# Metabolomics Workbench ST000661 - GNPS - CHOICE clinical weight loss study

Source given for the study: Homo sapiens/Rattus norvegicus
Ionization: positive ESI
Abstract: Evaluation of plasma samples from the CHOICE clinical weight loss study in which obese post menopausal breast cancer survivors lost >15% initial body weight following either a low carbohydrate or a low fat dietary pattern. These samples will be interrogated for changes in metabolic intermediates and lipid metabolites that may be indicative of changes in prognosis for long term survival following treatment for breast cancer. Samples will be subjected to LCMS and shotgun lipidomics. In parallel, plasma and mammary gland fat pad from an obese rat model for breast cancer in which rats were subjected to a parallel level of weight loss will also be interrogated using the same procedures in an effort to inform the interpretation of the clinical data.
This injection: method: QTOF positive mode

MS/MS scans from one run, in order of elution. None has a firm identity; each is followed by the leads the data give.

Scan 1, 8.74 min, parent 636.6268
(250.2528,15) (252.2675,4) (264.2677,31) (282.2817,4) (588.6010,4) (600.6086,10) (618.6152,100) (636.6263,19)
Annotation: Tentative composition C41H82NO3+. Another ion of the same compound would help confirm this.

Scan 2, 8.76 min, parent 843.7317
(184.0735,24) [C5H15NO4P+] (825.7014,1) (825.7297,2) (841.0529,1) (843.7265,100) [precursor]
Annotation: Tentative composition C49H100N2O6P+. Class: Sphingolipids.

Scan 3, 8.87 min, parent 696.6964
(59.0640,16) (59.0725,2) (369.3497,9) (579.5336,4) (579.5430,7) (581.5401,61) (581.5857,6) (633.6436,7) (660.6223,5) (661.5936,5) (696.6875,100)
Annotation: Reads as inorganic or metal-containing ion.

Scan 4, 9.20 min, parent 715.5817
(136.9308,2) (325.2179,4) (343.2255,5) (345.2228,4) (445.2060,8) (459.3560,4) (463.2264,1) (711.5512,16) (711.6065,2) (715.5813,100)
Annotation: Tentative composition C43H80NaO6+. Another ion of the same compound would help confirm this.

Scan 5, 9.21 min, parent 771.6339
(59.0702,31) (184.0757,42) [C12H10NO+] (369.3638,66) (689.5573,22) [C38H78N2O6P+ (C6H10 lost)] (689.5856,67) (706.4550,23) (711.5519,57) (711.5657,57) [C42H80O6P+ (C2H8N2 lost)] (730.4285,100) (736.5245,12)
Annotation: Tentative composition C44H88N2O6P+.

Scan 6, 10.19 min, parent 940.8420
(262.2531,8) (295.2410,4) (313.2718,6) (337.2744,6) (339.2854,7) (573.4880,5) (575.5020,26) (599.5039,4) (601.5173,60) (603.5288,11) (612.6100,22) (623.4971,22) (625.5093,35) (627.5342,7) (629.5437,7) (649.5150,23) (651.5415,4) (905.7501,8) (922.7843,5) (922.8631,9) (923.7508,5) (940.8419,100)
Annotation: Tentative composition C61H111O6+. The selected precursor is its M+1 isotope peak.

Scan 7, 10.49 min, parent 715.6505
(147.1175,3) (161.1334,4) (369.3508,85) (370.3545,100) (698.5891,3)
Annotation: Tentative formulas, best first: C42H87N2O6+ (score 0.09, explains 82%).

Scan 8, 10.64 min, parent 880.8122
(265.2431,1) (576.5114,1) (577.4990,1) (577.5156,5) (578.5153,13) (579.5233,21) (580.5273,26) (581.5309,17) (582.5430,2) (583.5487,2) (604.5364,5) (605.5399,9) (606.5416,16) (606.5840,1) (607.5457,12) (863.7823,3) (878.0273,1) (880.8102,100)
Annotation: Tentative composition C55H108NO6+. The selected precursor is its M+2 isotope peak.

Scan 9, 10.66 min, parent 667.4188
(135.1177,3) (147.1169,5) [C11H15+] (161.1310,4) (175.1471,4) (243.2104,3) (257.2271,3) (368.1979,5) (369.3511,100) [C27H45+] (370.3541,77)
Annotation: Tentatively CC(C)CCCC(C)C1CCC2C3CC=C4CC(OC(=O)CCC(=O)OCOC(=O)Oc5ccc(CO)cc5)CCC4(C)C3CCC12C or a related isomer (C40H58O8, [M+H]+).
Structure candidates for C40H58O8 [M+H]+, most likely first: CC(C)CCCC(C)C1CCC2C3CC=C4CC(OC(=O)CCC(=O)OCOC(=O)Oc5ccc(CO)cc5)CCC4(C)C3CCC12C (40%); none of these (60%)

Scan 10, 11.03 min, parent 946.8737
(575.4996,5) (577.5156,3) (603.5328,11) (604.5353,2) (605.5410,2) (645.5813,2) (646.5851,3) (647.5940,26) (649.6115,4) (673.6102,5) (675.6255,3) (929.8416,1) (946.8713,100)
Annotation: Tentative composition C60H114NO6+. The selected precursor is its M+2 isotope peak.

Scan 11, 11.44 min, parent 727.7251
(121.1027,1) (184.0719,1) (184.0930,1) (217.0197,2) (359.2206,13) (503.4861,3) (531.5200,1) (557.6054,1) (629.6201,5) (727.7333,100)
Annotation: Tentative formulas, best first: C45H95N2O4+ (score 0.12, explains 40%).

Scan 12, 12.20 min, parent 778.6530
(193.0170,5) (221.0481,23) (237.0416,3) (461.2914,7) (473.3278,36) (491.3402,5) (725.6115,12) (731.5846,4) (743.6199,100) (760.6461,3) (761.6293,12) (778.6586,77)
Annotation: Precursor loses NH3 to 761.6293, H2O + NH3 to 743.6199.
